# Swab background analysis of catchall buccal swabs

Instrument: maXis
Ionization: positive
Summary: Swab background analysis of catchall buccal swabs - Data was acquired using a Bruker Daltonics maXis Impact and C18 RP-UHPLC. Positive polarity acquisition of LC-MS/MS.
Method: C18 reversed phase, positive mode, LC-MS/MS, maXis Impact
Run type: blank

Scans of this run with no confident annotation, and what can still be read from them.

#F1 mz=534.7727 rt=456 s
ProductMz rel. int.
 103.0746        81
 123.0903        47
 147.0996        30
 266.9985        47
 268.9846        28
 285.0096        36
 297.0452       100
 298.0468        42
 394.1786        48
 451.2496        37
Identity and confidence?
No annotation.

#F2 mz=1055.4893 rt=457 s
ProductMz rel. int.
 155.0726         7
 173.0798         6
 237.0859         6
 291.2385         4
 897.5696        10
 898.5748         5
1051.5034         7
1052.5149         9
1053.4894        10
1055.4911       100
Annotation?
Unknown.

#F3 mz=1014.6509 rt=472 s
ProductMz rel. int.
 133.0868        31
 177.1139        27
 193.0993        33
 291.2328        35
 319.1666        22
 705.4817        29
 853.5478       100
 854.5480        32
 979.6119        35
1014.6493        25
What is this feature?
Precursor loses H2O + NH3 to 979.6119.

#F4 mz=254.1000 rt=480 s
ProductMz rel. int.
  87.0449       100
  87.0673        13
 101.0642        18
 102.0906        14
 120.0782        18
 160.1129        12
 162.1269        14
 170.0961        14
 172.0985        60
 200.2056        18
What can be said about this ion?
Fragments with one fitting formula: 87.0449 C4H7O2+. Candidate ion formulas, none certain: C12H16NO5+ (score 0.29, explains 70%).

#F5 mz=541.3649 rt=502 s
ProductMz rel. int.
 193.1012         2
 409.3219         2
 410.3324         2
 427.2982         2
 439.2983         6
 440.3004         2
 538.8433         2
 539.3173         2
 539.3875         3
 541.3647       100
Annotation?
Precursor loses C5H8O4 to 409.3219.

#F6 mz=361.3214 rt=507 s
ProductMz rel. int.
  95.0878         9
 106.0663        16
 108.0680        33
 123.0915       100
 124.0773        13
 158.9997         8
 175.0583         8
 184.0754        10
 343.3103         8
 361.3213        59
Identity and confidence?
Tentative composition C23H41N2O+. (p = 0.83).
Peaks:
  m/z 106.0663 C7H8N+
  m/z 123.0915 C7H11N2+
  m/z 124.0773 C7H10NO+
  m/z 343.3103 C23H39N2+ loss of H2O
  m/z 361.3213 precursor

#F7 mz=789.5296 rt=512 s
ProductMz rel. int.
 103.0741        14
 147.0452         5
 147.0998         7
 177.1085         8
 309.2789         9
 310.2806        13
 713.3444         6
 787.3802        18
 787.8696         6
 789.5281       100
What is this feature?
Unassigned.

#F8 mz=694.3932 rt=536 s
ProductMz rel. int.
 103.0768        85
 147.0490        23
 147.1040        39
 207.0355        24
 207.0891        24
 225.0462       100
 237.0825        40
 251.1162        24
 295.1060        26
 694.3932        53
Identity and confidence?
No confident match or formula.
